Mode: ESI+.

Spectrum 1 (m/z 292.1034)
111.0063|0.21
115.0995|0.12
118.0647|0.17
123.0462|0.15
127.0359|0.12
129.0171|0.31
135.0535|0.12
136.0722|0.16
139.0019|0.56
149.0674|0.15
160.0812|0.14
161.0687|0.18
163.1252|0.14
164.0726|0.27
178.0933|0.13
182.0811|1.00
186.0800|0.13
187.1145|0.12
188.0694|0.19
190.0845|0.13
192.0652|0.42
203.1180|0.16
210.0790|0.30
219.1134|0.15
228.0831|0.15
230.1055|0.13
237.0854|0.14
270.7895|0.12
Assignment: C11H18NO8+; most likely C11H17NO8 as [M+H]+. No structure assigned. Likely class: Carboxylic acids and derivatives. This scan alone may not settle the call. (p = 0.85). Retention time: 111 s.
Peaks:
192.0652 C10H10NO3+
182.0811 C9H12NO3+
129.0171 C5H5O4+
118.0647 C8H8N+
Ranked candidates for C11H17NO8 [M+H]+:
CC(C)C(NC(=O)CC(O)(CC(=O)O)C(=O)O)C(=O)O (in silico): 8%
CC(C)C(NC(=O)C(O)(CC(=O)O)CC(=O)O)C(=O)O (in silico): 6%
not listed: 86%

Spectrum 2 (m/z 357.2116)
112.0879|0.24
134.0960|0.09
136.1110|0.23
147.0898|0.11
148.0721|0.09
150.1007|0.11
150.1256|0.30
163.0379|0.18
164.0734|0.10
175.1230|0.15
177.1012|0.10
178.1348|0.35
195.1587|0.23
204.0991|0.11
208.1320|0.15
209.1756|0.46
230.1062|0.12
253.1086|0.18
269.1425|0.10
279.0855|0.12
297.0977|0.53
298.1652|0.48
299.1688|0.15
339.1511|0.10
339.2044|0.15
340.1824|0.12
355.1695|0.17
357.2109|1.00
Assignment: Neutral losses: C6H10O5 to 195.1587. Low-mass fragments fit 134.0960 C9H12N+. No formula scored well. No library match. Retention time: 114 s.

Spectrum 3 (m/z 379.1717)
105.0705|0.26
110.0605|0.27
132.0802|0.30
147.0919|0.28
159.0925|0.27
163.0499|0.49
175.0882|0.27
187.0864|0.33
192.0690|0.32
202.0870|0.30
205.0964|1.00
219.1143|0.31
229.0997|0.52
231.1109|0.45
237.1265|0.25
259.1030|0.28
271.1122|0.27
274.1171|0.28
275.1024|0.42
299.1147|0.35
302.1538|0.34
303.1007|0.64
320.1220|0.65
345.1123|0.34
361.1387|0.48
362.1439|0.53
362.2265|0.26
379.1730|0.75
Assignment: Neutral losses: NH3 to 362.1439. Low-mass fragments fit 132.0802 C9H10N+, 105.0705 C8H9+. No formula scored well. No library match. Retention time: 114 s.

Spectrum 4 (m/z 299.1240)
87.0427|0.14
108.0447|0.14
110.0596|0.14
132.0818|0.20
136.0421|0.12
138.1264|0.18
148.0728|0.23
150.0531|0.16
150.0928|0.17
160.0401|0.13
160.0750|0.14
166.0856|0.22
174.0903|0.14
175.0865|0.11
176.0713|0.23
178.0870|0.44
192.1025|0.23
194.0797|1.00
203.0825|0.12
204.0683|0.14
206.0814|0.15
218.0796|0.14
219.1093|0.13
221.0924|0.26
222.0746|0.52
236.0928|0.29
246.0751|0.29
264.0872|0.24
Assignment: Tentative composition C13H19N2O6+. (p = 0.81). Retention time: 118 s.
Peaks:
264.0872 C13H14NO5+ loss of H2O + NH3
246.0751 C13H12NO4+ loss of 2 H2O + NH3
236.0928 C12H14NO4+ loss of CH5NO2
222.0746 C11H12NO4+ loss of C2H7NO2
221.0924 C11H13N2O3+ loss of C2H6O3
218.0796 C12H12NO3+ loss of CH7NO3
206.0814 C11H12NO3+ loss of C2H7NO3
203.0825 C11H11N2O2+ loss of C2H8O4
194.0797 C10H12NO3+
192.1025 C11H14NO2+
178.0870 C10H12NO2+
176.0713 C10H10NO2+
175.0865 C10H11N2O+
174.0903 C11H12NO+
166.0856 C9H12NO2+
160.0750 C10H10NO+
160.0401 C9H6NO2+
132.0818 C9H10N+
110.0596 C6H8NO+
108.0447 C6H6NO+

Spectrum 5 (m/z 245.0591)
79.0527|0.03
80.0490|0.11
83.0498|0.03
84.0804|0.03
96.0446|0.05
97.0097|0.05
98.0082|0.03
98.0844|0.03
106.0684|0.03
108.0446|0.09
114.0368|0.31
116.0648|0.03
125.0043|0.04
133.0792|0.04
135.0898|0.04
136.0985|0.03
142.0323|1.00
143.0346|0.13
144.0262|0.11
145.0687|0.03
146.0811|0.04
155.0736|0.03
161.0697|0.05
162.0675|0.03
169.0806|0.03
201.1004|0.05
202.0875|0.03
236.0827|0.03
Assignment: C9H13N2O4S+; most likely C9H12N2O4S as [M+H]+. No structure assigned. (p = 0.80). Retention time: 118 s.
Peaks:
161.0697 C9H9N2O+ loss of H4O3S
142.0323 C6H8NOS+
125.0043 C6H5OS+
114.0368 C5H8NS+
108.0446 C6H6NO+
97.0097 C5H5S+
96.0446 C5H6NO+
80.0490 C5H6N+

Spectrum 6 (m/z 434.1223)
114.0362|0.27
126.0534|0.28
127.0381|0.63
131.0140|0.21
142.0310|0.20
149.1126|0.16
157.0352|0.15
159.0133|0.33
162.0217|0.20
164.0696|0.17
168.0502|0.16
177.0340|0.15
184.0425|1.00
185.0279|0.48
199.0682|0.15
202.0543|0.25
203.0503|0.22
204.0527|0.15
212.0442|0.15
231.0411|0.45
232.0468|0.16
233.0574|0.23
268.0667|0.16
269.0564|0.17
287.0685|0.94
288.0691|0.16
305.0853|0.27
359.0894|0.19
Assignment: C16H24N3O9S+; most likely C16H23N3O9S as [M+H]+. No structure assigned. Likely class: Carboxylic acids and derivatives. (p = 0.72). Retention time: 122 s.
Peaks:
359.0894 C14H19N2O7S+ loss of C2H5NO2
305.0853 C12H17O9+
287.0685 C11H15N2O5S+
269.0564 C14H9N2O4+
268.0667 C8H14NO9+
233.0574 C8H13N2O4S+
231.0411 C11H7N2O4+
212.0442 C11H6N3O2+
204.0527 C10H8N2O3+•
184.0425 C8H10NO2S+
168.0502 C4H10NO6+
164.0696 C9H10NO2+
162.0217 C5H8NO3S+
159.0133 C2H7O8+
157.0352 C3H9O7+
142.0310 C6H8NOS+
127.0381 C6H7O3+
114.0362 C5H8NS+

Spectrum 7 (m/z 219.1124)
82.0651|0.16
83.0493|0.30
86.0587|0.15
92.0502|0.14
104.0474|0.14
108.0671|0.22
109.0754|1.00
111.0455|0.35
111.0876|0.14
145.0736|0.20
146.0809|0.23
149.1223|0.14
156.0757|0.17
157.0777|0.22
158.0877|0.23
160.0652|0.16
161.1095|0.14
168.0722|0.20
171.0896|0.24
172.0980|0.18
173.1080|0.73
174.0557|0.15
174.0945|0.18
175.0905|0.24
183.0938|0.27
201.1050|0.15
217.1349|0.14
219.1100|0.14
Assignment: C12H15N2O2+; most likely C12H14N2O2 as [M+H]+. No structure assigned. Retention time: 129 s.

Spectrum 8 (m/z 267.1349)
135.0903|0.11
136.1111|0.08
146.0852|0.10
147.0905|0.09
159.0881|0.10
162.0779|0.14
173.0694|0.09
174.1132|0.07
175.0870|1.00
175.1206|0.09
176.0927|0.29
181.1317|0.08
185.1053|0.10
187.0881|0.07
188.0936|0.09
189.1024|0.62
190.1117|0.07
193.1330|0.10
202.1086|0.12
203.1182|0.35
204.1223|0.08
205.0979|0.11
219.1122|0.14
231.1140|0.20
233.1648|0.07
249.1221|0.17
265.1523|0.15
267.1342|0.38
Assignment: Tentative composition C13H19N2O4+. (p = 0.57). Retention time: 130 s.
Peaks:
267.1342 precursor
249.1221 C13H17N2O3+ loss of H2O
231.1140 C13H15N2O2+ loss of 2 H2O
219.1122 C12H15N2O2+ loss of CH4O2
205.0979 C11H13N2O2+ loss of C2H6O2
203.1182 C12H15N2O+ loss of CH2O2 + H2O
202.1086 C9H16NO4+ loss of C4H3N
193.1330 C11H17N2O+ loss of C2H2O3
189.1024 C11H13N2O+ loss of C2H6O3
175.0870 C10H11N2O+ loss of C3H8O3
174.1132 C8H16NO3+ loss of C5H3NO
162.0779 C9H10N2O+•
147.0905 C9H11N2+
136.1111 C9H14N+
135.0903 C8H11N2+

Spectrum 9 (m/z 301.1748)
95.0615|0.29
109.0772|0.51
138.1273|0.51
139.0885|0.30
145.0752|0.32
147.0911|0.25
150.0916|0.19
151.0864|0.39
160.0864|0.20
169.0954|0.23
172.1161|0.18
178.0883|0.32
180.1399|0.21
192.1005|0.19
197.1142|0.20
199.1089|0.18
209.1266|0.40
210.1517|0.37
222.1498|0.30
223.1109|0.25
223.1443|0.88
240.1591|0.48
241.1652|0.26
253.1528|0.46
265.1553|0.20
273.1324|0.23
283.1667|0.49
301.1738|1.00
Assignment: Candidate ion formulas, none certain: C14H25N2O5+ (score 0.75, explains 70%). Top candidate: [M+H]+ of C14H24N2O5. Assuming C14H25N2O5+: main product ions: 283.1667 C14H23N2O4+, 265.1553 C14H21N2O3+, 253.1528 C13H21N2O3+, 240.1591 C13H22NO3+, 223.1443 C12H19N2O2+, 222.1498 C13H20NO2+, 199.1089 C9H15N2O3+, 197.1142 C6H17N2O5+, 192.1005 C11H14NO2+, 151.0864 C8H11N2O+, 150.0916 C9H12NO+, 147.0911 C9H11N2+, 145.0752 C9H9N2+, 138.1273 C9H16N+, 109.0772 C6H9N2+, 95.0615 C5H7N2+. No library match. Retention time: 130 s.

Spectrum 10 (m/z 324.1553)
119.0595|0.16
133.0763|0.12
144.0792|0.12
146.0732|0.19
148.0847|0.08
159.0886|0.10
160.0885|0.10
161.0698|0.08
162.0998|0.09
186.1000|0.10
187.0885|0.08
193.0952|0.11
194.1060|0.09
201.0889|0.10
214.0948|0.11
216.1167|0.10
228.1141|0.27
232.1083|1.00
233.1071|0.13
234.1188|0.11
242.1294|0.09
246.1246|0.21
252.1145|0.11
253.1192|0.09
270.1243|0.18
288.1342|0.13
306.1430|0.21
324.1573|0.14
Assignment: C15H22N3O5+; most likely C15H21N3O5 as [M+H]+. No structure assigned. (p = 0.78). Retention time: 132 s.
Peaks:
324.1573 precursor
306.1430 C15H20N3O4+ loss of H2O
288.1342 C15H18N3O3+ loss of 2 H2O
270.1243 C15H16N3O2+ loss of 3 H2O
253.1192 C12H17N2O4+ loss of C3H5NO
252.1145 C15H14N3O+ loss of H8O4
246.1246 C13H16N3O2+ loss of C2H6O3
242.1294 C14H16N3O+ loss of CH6O4
232.1083 C12H14N3O2+ loss of C3H8O3
228.1141 C13H14N3O+ loss of C2H8O4
214.0948 C9H14N2O4+•
161.0698 C9H9N2O+
146.0732 C10H10O+•
133.0763 C8H9N2+
119.0595 C7H7N2+
Ranked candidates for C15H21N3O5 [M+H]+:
O=C(O)CC(O)Cc1nc2ccc(N(CCO)CCO)cc2[nH]1 (in silico): 8%
N#CCCCc1ncccc1NCC(=O)C(O)C(O)C(O)CO (in silico): 6%
not listed: 86%

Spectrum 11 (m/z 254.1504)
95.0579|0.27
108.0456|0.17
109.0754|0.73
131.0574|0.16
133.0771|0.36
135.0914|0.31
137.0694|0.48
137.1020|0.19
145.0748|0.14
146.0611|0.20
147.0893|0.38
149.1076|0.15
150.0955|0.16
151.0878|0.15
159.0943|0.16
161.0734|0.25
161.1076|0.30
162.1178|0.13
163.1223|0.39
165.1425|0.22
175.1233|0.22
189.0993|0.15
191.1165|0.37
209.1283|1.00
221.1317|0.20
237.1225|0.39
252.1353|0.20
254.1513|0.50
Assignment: Tentative composition C12H20N3O3+. Another ion of the same compound would help confirm this. (p = 0.61). Retention time: 133 s.
Peaks:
254.1513 precursor
237.1225 C12H17N2O3+ loss of NH3
209.1283 C11H17N2O2+ loss of CH3NO
191.1165 C11H15N2O+ loss of CH5NO2
175.1233 C11H15N2+ loss of CH5NO3
163.1223 C10H15N2+ loss of C2H5NO3
161.1076 C10H13N2+ loss of C2H7NO3
149.1076 C9H13N2+
146.0611 C9H8NO+
145.0748 C9H9N2+
135.0914 C8H11N2+
133.0771 C8H9N2+
109.0754 C6H9N2+
108.0456 C6H6NO+

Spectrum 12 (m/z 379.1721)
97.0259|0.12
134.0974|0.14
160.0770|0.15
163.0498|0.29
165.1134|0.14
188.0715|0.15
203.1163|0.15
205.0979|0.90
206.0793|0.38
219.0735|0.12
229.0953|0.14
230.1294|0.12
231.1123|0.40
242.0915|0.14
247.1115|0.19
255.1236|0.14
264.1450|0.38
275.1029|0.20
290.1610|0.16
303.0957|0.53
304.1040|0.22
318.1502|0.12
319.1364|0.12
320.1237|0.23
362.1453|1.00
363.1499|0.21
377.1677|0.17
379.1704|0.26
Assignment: Neutral losses: NH3 to 362.1453. Low-mass fragments fit 134.0974 C9H12N+. Candidate ion formulas, none certain: C19H24N4NaO3+ (score 0.12, explains 88%). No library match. Retention time: 136 s.

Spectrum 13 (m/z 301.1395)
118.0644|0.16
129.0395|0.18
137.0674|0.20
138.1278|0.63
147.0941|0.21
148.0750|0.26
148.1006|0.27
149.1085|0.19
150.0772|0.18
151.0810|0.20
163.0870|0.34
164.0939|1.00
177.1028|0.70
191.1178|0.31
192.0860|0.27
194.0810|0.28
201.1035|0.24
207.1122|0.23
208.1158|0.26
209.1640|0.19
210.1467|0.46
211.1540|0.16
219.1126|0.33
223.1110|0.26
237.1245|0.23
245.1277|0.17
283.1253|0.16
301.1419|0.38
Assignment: Neutral losses: CH2O2 + H2O to 237.1245. Candidate ion formulas, none certain: C13H21N2O6+ (score 0.82, explains 77%). Top candidate: [M+H]+ of C13H20N2O6. Assuming C13H21N2O6+: assigned ions: 237.1245 C12H17N2O3+, 219.1126 C12H15N2O2+, 207.1122 C11H15N2O2+, 201.1035 C12H13N2O+, 194.0810 C10H12NO3+, 192.0860 C7H14NO5+, 191.1178 C11H15N2O+, 177.1028 C10H13N2O+, 163.0870 C9H11N2O+, 150.0772 C5H12NO4+, 148.0750 C9H10NO+, 138.1278 C9H16N+, 118.0644 C8H8N+. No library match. Retention time: 136 s.

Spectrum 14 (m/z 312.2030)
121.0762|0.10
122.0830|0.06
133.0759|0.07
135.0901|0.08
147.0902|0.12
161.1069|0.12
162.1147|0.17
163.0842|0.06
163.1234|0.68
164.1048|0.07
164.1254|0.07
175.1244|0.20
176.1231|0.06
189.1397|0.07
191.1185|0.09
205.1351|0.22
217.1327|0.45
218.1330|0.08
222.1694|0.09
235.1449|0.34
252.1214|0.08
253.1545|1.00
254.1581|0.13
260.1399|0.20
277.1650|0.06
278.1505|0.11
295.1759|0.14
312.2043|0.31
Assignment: Tentative composition C14H26N5O3+. (p = 0.59). Retention time: 139 s.
Peaks:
312.2043 precursor
295.1759 C14H23N4O3+ loss of NH3
277.1650 C14H21N4O2+ loss of H2O + NH3
253.1545 C13H21N2O3+ loss of CH5N3
235.1449 C13H19N2O2+ loss of CH7N3O
222.1694 C11H20N5+ loss of C3H6O3
217.1327 C13H17N2O+ loss of CH9N3O2
191.1185 C11H15N2O+
189.1397 C12H17N2+
163.1234 C10H15N2+
162.1147 C10H14N2+•
161.1069 C10H13N2+
133.0759 C8H9N2+
121.0762 C7H9N2+

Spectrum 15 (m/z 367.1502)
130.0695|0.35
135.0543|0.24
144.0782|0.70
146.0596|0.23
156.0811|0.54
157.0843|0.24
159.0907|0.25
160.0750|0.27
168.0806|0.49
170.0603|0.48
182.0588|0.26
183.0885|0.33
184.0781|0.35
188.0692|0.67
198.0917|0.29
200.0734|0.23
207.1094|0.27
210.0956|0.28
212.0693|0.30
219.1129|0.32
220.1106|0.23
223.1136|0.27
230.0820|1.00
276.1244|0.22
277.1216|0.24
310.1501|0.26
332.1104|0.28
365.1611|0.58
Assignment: Likely 1-beta-D-Glucopyranosyl-L-tryptophan, NC(Cc1cn(C2OC(CO)C(O)C(O)C2O)c2ccccc12)C(=O)O or a close isomer (C17H22N2O7, [M+H]+). (p = 0.81). Retention time: 139 s.
Peaks:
332.1104 C17H18NO6+ loss of H2O + NH3
310.1501 C15H22N2O5+•
276.1244 C15H18NO4+ loss of C2H5NO3
230.0820 C13H12NO3+
220.1106 C16H14N+
219.1129 C12H15N2O2+
212.0693 C10H12O5+•
210.0956 C7H16NO6+
198.0917 C13H12NO+
188.0692 C11H10NO2+
183.0885 C9H13NO3+•
182.0588 C12H8NO+
170.0603 C11H8NO+
168.0806 C12H10N+
160.0750 C10H10NO+
159.0907 C10H11N2+
156.0811 C11H10N+
146.0596 C9H8NO+
135.0543 C7H7N2O+
Ranked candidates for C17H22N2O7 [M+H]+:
Tryptophan 2-C-mannoside, NC(Cc1c(C2OC(CO)C(O)C(O)C2O)[nH]c2ccccc12)C(=O)O: 30%
1-beta-D-Glucopyranosyl-L-tryptophan, NC(Cc1cn(C2OC(CO)C(O)C(O)C2O)c2ccccc12)C(=O)O: 24%
O=C(O)C1Cc2c([nH]c3ccccc23)C(C(O)C(O)C(O)C(O)CO)N1: 6%
not listed: 40%

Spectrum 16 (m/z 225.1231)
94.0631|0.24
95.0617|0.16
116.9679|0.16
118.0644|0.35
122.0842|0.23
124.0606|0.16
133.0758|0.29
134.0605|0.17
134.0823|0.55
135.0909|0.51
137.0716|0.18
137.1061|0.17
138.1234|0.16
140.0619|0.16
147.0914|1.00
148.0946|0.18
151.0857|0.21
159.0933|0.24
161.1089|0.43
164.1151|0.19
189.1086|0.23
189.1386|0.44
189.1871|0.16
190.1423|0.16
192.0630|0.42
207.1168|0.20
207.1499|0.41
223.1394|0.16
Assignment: C11H17N2O3+; most likely C11H16N2O3 as [M+H]+. No structure assigned. Retention time: 143 s.

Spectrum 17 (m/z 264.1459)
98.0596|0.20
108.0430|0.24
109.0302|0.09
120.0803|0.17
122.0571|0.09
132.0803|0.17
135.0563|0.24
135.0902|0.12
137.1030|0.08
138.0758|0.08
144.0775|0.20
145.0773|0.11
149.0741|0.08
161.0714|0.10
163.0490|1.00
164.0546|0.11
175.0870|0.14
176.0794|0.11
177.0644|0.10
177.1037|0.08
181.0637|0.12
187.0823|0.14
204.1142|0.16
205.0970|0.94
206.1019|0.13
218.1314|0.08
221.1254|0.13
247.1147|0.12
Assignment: Tentative composition C12H18N5O2+. (p = 0.66). Retention time: 143 s.
Peaks:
221.1254 C10H15N5O+•
205.0970 C11H13N2O2+ loss of CH5N3
204.1142 C11H14N3O+ loss of CH4N2O
181.0637 C11H7N3+•
175.0870 C10H11N2O+ loss of C2H7N3O
161.0714 C9H9N2O+
144.0775 C5H10N3O2+
135.0563 C7H7N2O+
132.0803 C9H10N+
120.0803 C8H10N+
108.0430 C4H4N4+•
98.0596 C5H8NO+

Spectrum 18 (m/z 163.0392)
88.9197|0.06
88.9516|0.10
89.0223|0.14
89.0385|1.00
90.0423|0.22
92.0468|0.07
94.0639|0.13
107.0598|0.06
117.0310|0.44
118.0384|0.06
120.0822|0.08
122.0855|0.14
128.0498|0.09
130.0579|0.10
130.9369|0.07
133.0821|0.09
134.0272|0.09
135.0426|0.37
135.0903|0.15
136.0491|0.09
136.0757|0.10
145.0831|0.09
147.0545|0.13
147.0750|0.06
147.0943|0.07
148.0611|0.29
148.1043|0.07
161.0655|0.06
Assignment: Ion formula C9H7O3+; adduct and structure open. Retention time: 145 s.

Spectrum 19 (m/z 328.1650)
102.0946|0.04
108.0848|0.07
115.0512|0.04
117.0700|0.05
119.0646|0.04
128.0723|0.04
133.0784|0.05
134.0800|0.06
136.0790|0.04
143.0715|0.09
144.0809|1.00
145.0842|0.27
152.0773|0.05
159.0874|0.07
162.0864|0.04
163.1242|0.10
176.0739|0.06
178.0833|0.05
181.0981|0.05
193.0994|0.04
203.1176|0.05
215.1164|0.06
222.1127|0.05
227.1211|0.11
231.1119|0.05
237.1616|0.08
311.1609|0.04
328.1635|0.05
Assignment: Low-mass fragments fit 144.0809 C10H10N+, 134.0800 C5H12NO3+, 117.0700 C9H9+. No formula scored well. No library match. Retention time: 147 s.

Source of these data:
Organism: Solanum tuberosum
Instrument: maXis Impact
Study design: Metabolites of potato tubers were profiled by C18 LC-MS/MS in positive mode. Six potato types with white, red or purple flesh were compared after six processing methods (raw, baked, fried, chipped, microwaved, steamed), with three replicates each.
Material: potato tuber
Treatment: Chips
Strain: All Red
Flesh color: Red
Method: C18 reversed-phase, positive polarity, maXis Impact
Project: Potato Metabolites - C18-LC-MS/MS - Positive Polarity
